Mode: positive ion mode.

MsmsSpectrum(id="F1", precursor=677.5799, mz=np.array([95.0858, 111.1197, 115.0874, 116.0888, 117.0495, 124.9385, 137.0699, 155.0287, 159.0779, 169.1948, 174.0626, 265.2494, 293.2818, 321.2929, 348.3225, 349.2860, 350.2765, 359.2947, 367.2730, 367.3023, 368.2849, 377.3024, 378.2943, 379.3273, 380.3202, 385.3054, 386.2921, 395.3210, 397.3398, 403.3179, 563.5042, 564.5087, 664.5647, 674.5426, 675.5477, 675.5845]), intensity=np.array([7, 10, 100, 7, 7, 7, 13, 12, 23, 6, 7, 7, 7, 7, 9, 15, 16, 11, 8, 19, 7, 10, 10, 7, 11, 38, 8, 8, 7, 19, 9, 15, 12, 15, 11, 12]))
By mass alone: 169.1948 C12H25+, 115.0874 C5H11N2O+, 95.0858 C7H11+. RT = 613 s

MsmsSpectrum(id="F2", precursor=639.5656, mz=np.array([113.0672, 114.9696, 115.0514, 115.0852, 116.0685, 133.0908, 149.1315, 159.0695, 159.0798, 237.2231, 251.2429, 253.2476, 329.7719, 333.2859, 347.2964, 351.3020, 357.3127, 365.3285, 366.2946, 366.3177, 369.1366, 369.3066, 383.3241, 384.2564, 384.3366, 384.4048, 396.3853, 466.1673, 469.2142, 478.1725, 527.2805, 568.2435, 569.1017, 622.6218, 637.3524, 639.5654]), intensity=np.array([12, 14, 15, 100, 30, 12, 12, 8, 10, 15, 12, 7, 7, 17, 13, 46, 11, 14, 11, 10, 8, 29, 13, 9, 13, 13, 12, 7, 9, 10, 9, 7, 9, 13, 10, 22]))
C38H75N2O5+; most likely C38H74N2O5 as [M+H]+. No structure assigned. Class: Carboxylic acids and derivatives. RT = 617 s.
Peak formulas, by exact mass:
- 115.0514 = C4H7N2O2+
- 115.0852 = C5H11N2O+
- 149.1315 = C11H17+
- 159.0798 = C11H11O+
- 237.2231 = C16H29O+
- 347.2964 = C23H39O2+
- 357.3127 = C20H41N2O3+
- 383.3241 = C22H43N2O3+
- 396.3853 = C25H50NO2+
- 639.5654 = precursor
Chance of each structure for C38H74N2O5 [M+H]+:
- CCCCCCCCCCCCCCCCC(=O)OC(CCCCCCCC)CCCCCCC(=O)NC(CCCN)C(=O)O, p=20%
- CCCCCCCCCCCCCCCC(=O)OC(CCCCCCCCCCCCCC)CC(=O)NC(CCCN)C(=O)O, p=8%
- none of these, p=72%

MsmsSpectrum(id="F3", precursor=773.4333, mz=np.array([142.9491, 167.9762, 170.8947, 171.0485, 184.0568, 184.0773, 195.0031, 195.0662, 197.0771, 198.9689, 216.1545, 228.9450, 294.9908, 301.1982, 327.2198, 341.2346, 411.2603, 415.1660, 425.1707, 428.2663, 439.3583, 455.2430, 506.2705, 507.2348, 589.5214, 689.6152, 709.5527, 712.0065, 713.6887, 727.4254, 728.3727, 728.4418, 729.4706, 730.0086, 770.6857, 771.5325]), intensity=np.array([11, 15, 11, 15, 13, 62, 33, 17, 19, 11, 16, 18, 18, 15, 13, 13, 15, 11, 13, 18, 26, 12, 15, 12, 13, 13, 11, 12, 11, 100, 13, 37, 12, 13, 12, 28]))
Neutral losses: C2H7N to 728.3727, CH2O2 to 727.4254. RT = 631 s

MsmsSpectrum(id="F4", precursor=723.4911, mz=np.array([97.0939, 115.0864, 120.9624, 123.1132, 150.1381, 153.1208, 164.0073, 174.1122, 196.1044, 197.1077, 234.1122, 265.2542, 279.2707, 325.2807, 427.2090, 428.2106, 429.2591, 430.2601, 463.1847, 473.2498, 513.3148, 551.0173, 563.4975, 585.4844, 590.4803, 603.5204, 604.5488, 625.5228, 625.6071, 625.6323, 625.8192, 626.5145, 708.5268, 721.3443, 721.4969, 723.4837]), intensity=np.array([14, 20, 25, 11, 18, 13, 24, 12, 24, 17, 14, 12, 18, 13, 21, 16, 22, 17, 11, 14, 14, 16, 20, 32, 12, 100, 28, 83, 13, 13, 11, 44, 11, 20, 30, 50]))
Ion formula probably C39H73NaO8P+. RT = 644 s

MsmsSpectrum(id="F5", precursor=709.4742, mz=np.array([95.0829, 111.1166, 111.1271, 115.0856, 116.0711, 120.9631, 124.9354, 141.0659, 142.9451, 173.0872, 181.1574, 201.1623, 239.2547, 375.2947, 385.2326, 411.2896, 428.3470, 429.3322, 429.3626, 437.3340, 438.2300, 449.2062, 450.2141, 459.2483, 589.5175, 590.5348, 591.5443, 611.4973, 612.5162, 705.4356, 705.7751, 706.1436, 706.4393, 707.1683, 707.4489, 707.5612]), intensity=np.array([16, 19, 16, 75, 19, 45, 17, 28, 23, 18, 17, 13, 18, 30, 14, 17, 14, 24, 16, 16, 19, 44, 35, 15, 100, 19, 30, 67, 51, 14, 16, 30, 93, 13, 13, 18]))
Ion formula probably C38H71NaO8P+. This scan alone may not settle the call. Much of the strong signal is not assigned to this ion. RT = 645 s

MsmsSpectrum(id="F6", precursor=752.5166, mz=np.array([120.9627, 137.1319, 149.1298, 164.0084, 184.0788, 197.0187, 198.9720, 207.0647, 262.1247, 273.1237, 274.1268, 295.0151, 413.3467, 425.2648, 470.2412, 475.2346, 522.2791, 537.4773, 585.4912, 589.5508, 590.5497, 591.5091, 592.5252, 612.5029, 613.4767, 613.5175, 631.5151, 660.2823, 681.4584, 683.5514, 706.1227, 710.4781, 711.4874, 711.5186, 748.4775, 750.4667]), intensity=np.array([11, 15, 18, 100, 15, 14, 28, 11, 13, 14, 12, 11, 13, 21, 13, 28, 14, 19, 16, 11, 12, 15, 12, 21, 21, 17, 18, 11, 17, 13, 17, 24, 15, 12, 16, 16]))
Ranked ion formulas (unconfirmed): C40H76NNaO8P+ (score 0.09, explains 83%). RT = 646 s

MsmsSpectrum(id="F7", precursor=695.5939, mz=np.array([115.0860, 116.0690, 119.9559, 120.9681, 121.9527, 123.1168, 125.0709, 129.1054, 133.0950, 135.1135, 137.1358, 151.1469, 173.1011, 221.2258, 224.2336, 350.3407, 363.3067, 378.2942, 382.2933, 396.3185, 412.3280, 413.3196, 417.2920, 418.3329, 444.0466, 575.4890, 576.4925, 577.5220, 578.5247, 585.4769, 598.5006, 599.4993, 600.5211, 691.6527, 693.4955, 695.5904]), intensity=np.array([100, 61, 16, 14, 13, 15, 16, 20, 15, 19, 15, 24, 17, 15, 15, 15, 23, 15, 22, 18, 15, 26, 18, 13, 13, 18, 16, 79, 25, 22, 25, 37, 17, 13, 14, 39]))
By mass alone: 123.1168 C9H15+, 115.0860 C5H11N2O+. RT = 650 s

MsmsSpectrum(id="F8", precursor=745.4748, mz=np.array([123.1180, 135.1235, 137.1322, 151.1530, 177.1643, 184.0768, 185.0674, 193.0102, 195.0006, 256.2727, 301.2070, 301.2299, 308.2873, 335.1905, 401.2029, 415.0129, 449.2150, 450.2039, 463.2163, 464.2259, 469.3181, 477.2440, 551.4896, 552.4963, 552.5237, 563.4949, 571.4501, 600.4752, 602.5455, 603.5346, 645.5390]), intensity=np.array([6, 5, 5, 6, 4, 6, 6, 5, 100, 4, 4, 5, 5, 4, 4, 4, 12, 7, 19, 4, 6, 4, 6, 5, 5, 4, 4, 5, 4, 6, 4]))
By mass alone: 137.1322 C10H17+, 123.1180 C9H15+. RT = 669 s

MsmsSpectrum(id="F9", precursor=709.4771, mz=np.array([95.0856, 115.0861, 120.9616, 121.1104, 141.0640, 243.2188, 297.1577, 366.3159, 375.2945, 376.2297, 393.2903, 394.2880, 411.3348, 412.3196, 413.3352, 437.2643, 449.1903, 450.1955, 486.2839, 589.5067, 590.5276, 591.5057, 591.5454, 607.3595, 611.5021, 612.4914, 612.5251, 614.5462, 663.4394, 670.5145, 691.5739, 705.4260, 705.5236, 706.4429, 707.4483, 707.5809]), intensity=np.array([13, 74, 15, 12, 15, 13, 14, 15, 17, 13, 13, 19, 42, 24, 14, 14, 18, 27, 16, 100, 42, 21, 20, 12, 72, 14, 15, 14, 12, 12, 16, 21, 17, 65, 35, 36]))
Ion formula probably C38H71NaO8P+. This scan alone may not settle the call. RT = 677 s

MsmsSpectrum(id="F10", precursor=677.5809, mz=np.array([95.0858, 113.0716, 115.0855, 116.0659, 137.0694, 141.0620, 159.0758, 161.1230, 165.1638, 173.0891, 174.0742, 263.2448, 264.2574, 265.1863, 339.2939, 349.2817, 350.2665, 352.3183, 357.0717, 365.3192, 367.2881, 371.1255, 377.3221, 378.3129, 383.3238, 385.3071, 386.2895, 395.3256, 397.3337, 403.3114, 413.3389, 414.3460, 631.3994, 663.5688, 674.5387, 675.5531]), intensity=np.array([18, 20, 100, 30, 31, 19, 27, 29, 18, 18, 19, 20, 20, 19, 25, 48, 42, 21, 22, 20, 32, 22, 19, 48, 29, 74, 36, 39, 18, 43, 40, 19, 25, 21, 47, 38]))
By mass alone: 165.1638 C12H21+, 115.0855 C5H11N2O+, 113.0716 C5H9N2O+, 95.0858 C7H11+. RT = 678 s

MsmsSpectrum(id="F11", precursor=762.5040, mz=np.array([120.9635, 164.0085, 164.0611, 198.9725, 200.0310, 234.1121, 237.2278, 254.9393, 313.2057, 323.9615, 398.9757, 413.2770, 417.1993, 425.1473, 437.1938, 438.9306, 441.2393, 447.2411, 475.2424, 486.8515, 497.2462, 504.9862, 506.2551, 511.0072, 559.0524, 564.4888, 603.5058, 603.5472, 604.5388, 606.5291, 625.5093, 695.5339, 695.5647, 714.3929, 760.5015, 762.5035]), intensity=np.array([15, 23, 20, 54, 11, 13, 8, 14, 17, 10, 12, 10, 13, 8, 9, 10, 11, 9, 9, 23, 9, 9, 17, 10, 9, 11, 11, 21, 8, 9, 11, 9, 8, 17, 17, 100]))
Ion formula probably C41H74NNaO8P+. RT = 679 s

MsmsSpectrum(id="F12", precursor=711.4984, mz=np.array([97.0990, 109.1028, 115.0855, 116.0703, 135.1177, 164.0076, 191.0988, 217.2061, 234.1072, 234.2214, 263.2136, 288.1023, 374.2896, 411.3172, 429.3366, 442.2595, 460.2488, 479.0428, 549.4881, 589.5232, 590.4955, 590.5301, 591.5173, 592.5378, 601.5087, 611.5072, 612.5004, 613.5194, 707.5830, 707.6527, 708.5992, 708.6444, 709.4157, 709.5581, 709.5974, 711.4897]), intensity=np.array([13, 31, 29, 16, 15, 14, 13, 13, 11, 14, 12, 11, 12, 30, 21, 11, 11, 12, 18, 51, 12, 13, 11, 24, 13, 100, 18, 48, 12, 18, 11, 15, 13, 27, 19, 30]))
Neutral losses: H3PO4 to 613.5194. By mass alone: 135.1177 C10H15+, 116.0703 C5H10NO2+, 115.0855 C5H11N2O+. RT = 680 s

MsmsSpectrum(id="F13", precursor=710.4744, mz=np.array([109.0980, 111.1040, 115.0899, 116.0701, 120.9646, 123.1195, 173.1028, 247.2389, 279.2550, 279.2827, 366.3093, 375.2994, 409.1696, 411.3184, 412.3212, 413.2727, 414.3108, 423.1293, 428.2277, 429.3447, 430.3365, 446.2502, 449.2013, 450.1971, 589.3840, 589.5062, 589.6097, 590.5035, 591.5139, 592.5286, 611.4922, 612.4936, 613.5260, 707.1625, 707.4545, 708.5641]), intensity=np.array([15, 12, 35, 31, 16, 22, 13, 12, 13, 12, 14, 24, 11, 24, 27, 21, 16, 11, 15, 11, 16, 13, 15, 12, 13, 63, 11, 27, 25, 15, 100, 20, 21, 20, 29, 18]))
Ion formula probably C38H71NaO8P+. What was isolated is the M+1 isotope of that ion. RT = 690 s

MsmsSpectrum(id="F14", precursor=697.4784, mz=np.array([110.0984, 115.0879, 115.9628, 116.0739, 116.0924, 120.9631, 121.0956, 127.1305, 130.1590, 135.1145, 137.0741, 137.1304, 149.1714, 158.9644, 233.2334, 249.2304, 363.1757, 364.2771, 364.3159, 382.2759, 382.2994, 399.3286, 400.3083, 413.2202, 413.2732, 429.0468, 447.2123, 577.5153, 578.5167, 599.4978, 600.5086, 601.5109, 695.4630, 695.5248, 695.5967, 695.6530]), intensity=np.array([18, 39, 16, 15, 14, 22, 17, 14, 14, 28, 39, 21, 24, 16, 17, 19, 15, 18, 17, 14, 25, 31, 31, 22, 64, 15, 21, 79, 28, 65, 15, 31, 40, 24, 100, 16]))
Ion formula probably C37H71NaO8P+. RT = 694 s

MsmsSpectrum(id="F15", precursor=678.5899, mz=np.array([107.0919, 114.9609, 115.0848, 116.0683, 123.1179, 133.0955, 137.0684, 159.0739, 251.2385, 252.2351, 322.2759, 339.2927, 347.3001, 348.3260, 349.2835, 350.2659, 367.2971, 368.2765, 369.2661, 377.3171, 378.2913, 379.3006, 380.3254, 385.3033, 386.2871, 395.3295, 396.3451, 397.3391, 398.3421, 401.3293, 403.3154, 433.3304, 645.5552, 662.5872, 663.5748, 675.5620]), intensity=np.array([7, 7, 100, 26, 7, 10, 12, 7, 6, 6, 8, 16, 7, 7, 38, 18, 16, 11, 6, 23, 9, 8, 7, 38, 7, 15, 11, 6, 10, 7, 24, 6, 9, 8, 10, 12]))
By mass alone: 123.1179 C9H15+. RT = 698 s

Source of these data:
Acquired on: maXis
Study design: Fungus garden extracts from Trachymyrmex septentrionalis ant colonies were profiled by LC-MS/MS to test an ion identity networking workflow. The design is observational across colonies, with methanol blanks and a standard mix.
Sample metadata: run type: blank; method: reverse phase C18, ESI positive, maXis Q-TOF
Data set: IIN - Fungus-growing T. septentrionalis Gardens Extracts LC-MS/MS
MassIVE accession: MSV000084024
